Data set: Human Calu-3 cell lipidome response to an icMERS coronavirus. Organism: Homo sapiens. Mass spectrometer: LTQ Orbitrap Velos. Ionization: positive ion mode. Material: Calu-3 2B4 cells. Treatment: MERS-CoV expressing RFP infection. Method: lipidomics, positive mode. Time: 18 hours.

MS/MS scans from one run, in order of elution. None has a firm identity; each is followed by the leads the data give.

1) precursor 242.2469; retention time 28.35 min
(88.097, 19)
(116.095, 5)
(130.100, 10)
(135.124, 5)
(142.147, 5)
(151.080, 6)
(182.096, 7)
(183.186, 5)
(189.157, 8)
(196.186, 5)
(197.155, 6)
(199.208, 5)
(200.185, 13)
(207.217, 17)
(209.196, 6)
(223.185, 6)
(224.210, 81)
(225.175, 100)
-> Ion formula probably C15H32NO+. A better scan would help confirm this. Some main peaks are unassigned, so the spectrum may be mixed.

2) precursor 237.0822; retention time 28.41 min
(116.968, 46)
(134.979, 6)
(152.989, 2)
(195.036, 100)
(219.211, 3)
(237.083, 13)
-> Reads as calcium adduct ion (CaC8H21O3S+). (p = 0.93)

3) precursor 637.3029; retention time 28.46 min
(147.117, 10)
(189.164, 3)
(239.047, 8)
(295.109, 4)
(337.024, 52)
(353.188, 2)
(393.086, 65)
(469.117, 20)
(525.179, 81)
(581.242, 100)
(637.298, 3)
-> Ion formula probably C33H51O8P2+. (p = 0.58).
Possible structures for C33H50O8P2 [M+H]+ (probability): CC(C)(C)c1ccc(OP2(=O)OCC3(CO2)COP(=O)(Oc2ccc(C(C)(C)C)cc2C(C)(C)C)OC3)c(C(C)(C)C)c1, p=28%; none of these, p=72%
Peaks: 147.117 C11H15+; 239.047 C11H12O4P+; 295.109 C15H20O4P+; 337.024 C11H15O8P2+; 393.086 C15H23O8P2+; 469.117 C21H27O8P2+; 525.179 C25H35O8P2+; 581.242 C29H43O8P2+ loss of C4H8; 637.298 C33H51O8P2+ precursor

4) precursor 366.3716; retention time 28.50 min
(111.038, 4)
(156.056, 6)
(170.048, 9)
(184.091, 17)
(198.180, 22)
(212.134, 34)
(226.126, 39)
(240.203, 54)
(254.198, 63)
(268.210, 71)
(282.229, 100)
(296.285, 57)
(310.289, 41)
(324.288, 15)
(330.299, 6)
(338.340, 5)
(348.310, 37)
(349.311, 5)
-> The ion is C24H48NO+. A better scan would help confirm this. Some main peaks are unassigned, so the spectrum may be mixed.

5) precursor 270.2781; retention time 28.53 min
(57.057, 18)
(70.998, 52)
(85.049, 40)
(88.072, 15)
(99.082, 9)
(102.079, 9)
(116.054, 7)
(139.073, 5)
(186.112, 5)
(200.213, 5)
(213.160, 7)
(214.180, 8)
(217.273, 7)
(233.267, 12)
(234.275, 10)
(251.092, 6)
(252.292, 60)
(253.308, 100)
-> Ion formula probably C17H36NO+. A better scan would help confirm this. Some main peaks are unassigned, so the spectrum may be mixed.

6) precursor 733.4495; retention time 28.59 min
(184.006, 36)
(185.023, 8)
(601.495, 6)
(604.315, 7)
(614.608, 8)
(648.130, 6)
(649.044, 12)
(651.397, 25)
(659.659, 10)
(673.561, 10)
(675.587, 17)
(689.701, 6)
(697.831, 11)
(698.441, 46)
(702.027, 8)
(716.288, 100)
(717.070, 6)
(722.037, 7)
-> Ion formula probably C41H65O11+. Some main peaks are unassigned, so the spectrum may be mixed.

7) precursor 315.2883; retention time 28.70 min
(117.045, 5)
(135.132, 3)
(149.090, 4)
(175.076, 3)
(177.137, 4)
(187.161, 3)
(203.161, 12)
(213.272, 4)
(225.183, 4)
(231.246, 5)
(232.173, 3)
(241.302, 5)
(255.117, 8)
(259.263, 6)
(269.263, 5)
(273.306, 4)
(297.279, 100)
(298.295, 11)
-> Likely formula C19H38O3 ([M+H]+, ion C19H39O3+). (p = 0.77).
Peaks: 259.263 C16H35O2+ loss of C3H4O; 297.279 C19H37O2+ loss of H2O

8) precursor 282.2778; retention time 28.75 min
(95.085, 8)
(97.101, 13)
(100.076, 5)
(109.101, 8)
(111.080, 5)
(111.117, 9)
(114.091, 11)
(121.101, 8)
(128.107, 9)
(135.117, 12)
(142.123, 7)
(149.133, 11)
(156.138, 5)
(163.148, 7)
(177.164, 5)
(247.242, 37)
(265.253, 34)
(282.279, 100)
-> A weak lead: FA 18:1 amide, C18H35NO, [M+H]+. (p = 0.61).
Peaks: 95.085 C7H11+; 97.101 C7H13+; 100.076 C5H10NO+; 109.101 C8H13+; 111.080 C7H11O+; 111.117 C8H15+; 114.091 C6H12NO+; 121.101 C9H13+; 128.107 C7H14NO+; 135.117 C10H15+; 142.123 C8H16NO+; 149.133 C11H17+; 156.138 C9H18NO+; 247.242 C18H31+ loss of H2O + NH3; 265.253 C18H33O+ loss of NH3; 282.279 C18H36NO+ precursor

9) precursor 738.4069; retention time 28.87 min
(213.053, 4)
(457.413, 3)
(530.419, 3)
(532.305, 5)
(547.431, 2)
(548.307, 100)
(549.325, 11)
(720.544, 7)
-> Candidate ion formulas, none certain: C42H57N3NaO7+ 0.12. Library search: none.

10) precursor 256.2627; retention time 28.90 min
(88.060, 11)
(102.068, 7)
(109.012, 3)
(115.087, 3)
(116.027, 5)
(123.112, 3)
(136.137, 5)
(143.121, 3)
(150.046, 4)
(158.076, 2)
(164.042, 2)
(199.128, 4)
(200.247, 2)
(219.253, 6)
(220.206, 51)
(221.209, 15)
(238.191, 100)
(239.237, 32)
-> Ion formula probably C16H34NO+. Some main peaks are unassigned, so the spectrum may be mixed.

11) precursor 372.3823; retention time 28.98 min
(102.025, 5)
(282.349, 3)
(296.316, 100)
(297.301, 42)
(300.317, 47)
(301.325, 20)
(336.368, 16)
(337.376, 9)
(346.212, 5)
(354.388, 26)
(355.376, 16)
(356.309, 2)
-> The ion is C23H50NO2+. A better scan would help confirm this.

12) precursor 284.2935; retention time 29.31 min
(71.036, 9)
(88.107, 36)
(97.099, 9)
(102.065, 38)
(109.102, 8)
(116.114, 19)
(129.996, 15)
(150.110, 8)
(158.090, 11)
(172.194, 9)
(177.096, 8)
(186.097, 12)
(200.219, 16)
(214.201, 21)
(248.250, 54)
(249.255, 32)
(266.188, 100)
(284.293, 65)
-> Ion formula probably C18H38NO+. Some main peaks are unassigned, so the spectrum may be mixed.

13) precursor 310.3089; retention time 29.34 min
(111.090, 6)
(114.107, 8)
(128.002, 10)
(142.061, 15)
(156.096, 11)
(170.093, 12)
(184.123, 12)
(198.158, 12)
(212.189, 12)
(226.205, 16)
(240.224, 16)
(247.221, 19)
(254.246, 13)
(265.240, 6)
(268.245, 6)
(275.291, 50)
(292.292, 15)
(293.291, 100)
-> Ion formula probably C20H40NO+. A better scan would help confirm this. Some main peaks are unassigned, so the spectrum may be mixed.

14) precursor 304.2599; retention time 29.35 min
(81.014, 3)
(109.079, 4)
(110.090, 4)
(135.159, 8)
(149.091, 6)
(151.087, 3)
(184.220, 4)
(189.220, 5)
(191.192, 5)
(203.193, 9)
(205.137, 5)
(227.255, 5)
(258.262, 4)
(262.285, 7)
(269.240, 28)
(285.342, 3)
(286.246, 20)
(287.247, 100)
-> Ion formula probably C18H35NNaO+. This ion alone may not settle the call. Some main peaks are unassigned, so the spectrum may be mixed.

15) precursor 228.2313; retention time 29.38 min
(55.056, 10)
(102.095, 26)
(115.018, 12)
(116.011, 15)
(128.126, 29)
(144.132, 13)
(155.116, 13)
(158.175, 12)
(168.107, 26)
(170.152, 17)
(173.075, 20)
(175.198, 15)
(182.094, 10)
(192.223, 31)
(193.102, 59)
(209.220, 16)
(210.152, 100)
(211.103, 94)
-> Ion formula probably C14H30NO+. A better scan would help confirm this. Some main peaks are unassigned, so the spectrum may be mixed.
